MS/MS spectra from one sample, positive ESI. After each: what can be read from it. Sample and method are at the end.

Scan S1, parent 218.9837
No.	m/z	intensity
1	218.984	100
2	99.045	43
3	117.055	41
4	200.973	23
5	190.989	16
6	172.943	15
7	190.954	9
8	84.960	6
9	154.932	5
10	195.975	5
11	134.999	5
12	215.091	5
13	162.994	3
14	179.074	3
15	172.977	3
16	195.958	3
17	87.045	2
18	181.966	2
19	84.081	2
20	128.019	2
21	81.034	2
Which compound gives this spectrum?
Likely inorganic or metal-containing ion. A better scan would help confirm this. (p = 0.78). It comes off at 0.6 min.

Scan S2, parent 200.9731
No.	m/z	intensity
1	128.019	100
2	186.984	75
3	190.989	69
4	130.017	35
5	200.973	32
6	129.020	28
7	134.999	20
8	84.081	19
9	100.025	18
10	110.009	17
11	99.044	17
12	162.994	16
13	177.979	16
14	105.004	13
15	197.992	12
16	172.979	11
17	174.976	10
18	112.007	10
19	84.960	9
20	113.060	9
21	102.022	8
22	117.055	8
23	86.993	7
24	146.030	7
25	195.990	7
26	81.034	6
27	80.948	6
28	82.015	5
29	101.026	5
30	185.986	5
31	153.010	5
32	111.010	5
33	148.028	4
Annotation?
Reads as calcium adduct ion (CaC8H3NO3+). A better scan would help confirm this. (p = 0.91). It comes off at 0.6 min.

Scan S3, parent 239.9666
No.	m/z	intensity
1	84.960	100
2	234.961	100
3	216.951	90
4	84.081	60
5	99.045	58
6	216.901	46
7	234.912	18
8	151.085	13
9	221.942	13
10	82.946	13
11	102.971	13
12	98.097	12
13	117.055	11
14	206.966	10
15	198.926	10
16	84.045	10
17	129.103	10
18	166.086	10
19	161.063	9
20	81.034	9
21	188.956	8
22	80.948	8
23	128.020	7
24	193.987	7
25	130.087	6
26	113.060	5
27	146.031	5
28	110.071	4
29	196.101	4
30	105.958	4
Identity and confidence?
Likely inorganic or metal-containing ion. A better scan would help confirm this. (p = 0.78). It comes off at 0.6 min.

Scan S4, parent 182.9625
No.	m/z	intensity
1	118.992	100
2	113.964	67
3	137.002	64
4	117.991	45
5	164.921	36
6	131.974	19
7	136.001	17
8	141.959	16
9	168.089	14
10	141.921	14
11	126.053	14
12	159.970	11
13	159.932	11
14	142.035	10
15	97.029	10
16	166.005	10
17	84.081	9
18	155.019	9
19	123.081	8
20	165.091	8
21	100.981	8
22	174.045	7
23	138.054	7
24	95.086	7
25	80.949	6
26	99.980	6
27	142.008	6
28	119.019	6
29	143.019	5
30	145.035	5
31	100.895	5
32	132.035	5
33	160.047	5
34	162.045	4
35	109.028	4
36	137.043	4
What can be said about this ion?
No confident formula. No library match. It comes off at 0.6 min.

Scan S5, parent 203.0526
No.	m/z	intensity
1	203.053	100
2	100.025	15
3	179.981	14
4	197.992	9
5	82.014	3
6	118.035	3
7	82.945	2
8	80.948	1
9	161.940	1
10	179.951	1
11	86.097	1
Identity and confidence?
Ion formula probably C6H12NaO6+. A better scan would help confirm this. It comes off at 0.6 min.

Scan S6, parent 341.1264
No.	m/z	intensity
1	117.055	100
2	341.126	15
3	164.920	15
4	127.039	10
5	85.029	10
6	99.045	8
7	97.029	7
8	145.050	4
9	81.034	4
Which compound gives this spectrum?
Peaks explained: 145.050 C6H9O4+, 127.039 C6H7O3+, 117.055 C5H9O3+, 99.045 C5H7O2+, 97.029 C5H5O2+, 85.029 C4H5O2+. Ion formula probably C13H25O8S+. (p = 0.75). It comes off at 0.6 min.

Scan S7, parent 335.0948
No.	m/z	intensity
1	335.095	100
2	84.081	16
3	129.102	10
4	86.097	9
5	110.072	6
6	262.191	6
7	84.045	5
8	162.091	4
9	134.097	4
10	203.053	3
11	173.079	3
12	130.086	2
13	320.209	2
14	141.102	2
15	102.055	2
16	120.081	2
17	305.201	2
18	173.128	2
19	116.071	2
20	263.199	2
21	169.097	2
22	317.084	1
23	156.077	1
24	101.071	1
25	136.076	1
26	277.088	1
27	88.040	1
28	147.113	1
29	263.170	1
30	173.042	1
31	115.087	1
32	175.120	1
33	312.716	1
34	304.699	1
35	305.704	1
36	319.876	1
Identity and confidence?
Mass differences fit C5H8O4 to 203.053. By mass alone: 129.102 C6H13N2O+, 86.097 C5H12N+, 84.081 C5H10N+. No confident formula. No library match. It comes off at 0.7 min.

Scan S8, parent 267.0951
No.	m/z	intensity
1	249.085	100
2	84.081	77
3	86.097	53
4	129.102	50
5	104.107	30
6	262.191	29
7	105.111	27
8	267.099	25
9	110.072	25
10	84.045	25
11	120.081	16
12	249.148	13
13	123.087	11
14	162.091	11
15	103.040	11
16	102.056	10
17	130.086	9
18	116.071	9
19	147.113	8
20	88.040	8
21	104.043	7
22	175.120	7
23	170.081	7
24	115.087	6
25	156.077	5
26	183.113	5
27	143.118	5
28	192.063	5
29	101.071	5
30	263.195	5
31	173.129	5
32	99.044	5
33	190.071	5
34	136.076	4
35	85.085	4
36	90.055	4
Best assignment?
Mass differences fit H2O to 249.085. Likely Palythine, COC1=C(NCC(=O)O)CC(O)(CO)CC1=N (C10H16N2O5, [M+Na]+). Class: Carboxylic acids and derivatives. Another ion of the same compound would help confirm this. (p = 0.73). It comes off at 0.7 min.

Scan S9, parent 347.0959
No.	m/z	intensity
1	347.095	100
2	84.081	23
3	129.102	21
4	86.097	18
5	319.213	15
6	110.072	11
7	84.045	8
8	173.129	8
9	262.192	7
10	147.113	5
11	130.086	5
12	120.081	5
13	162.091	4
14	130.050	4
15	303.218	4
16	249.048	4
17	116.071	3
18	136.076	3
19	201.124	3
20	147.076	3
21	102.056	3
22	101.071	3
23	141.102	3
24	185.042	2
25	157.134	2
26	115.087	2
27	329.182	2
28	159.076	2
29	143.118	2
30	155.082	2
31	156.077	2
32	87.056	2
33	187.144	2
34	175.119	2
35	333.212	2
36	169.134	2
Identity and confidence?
By mass alone: 129.102 C6H13N2O+, 86.097 C5H12N+, 84.081 C5H10N+. No confident formula. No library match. It comes off at 0.7 min.

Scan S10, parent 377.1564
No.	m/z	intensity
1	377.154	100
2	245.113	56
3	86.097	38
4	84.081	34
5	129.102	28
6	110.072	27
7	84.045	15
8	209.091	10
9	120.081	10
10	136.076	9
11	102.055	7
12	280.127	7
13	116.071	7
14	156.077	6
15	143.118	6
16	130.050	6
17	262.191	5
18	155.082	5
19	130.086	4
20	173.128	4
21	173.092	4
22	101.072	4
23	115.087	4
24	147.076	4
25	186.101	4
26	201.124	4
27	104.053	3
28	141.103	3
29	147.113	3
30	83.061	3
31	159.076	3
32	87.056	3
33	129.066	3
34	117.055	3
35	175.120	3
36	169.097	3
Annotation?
By mass alone: 129.102 C6H13N2O+, 86.097 C5H12N+, 84.081 C5H10N+. Formula candidates: C16H21N6O5+ 0.28. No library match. It comes off at 0.7 min.

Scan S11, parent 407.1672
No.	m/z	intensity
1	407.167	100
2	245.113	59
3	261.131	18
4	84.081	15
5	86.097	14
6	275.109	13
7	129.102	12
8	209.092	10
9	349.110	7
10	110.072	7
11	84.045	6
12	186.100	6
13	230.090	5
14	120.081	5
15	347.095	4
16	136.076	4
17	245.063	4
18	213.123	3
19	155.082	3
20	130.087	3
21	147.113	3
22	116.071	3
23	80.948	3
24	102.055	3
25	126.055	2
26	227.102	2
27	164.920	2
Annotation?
Peaks explained: 245.113 C10H17N2O5+, 84.081 C5H10N+. Ion C16H27N2O10+, likely [M+H]+ of C16H26N2O10; structure open. (p = 0.79). It comes off at 0.7 min.
Possible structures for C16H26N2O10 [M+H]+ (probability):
COC1=C(N)CC(O)(COC2C(CO)OC(O)C(O)C2O)CC1=NCC(=O)O (in silico) (0.14)
something else (0.86)

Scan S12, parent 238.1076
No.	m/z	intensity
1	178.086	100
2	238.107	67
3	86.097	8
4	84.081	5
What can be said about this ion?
Mass differences fit C2H4O2 to 178.086. Fragment formulas: 178.086 C10H12NO2+, 86.097 C5H12N+, 84.081 C5H10N+. Ion C12H16NO4+, likely [M+H]+ of C12H15NO4; structure open. (p = 0.89). It comes off at 0.8 min.

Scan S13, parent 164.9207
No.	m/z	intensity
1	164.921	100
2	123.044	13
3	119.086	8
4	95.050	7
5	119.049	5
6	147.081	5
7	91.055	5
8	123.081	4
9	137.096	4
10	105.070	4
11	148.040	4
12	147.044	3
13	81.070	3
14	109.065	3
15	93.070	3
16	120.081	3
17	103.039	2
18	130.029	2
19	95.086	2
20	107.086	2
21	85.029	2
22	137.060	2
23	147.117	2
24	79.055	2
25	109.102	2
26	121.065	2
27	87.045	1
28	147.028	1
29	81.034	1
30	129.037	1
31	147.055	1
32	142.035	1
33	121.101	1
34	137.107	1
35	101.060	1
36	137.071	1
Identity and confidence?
No confident formula. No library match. It comes off at 0.8 min.

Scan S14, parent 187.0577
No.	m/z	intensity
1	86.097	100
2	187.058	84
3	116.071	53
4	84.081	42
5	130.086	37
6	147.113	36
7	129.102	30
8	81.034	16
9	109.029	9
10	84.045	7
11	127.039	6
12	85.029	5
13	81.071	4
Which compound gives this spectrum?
By mass alone: 84.045 C4H6NO+. No confident formula. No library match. It comes off at 0.9 min.

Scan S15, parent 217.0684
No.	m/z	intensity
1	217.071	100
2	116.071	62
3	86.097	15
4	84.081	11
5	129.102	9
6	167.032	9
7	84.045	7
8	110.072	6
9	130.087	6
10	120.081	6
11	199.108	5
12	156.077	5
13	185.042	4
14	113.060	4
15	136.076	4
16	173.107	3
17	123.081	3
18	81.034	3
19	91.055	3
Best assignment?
By mass alone: 156.077 C6H10N3O2+, 110.072 C5H8N3+, 84.045 C4H6NO+. No confident formula. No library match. It comes off at 0.9 min.

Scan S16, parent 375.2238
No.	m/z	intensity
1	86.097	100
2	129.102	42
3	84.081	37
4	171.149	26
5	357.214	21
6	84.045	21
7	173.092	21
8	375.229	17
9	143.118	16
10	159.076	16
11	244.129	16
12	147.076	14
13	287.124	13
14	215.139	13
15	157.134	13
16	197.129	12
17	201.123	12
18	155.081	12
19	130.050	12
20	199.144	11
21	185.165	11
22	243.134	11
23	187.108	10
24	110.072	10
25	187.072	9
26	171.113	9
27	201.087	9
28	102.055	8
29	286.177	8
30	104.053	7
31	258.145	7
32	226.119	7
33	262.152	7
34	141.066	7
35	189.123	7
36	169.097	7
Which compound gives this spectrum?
Mass differences fit H2O to 357.214. Assigned ions: 129.102 C6H13N2O+, 86.097 C5H12N+, 84.081 C5H10N+. Ion formula probably C16H31N4O6+. (p = 0.84). It comes off at 1.0 min.
Possible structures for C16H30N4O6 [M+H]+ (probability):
Lys-Asp-Ile, CCC(C)C(NC(=O)C(CC(=O)O)NC(=O)C(N)CCCCN)C(=O)O (0.14)
isoleucylaspartyllysine, CCC(C)C(N)C(=O)NC(CC(=O)O)C(=O)NC(CCCCN)C(=O)O (0.08)
Lys-Ile-Asp, CCC(C)C(NC(=O)C(N)CCCCN)C(=O)NC(CC(=O)O)C(=O)O (0.05)
leucylaspartyllysine, CC(C)CC(N)C(=O)NC(CC(=O)O)C(=O)NC(CCCCN)C(=O)O (0.05)
Ile-Lys-Asp, CCC(C)C(N)C(=O)NC(CCCCN)C(=O)NC(CC(=O)O)C(=O)O (0.04)
something else (0.64)

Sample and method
Species named by the depositors: Lingulodinium
Acquired on: Q Exactive
Sample metadata: setting: coastal pier, red tide bloom; material: seawater dissolved organic matter (PPL extracted); method: positive mode
Study: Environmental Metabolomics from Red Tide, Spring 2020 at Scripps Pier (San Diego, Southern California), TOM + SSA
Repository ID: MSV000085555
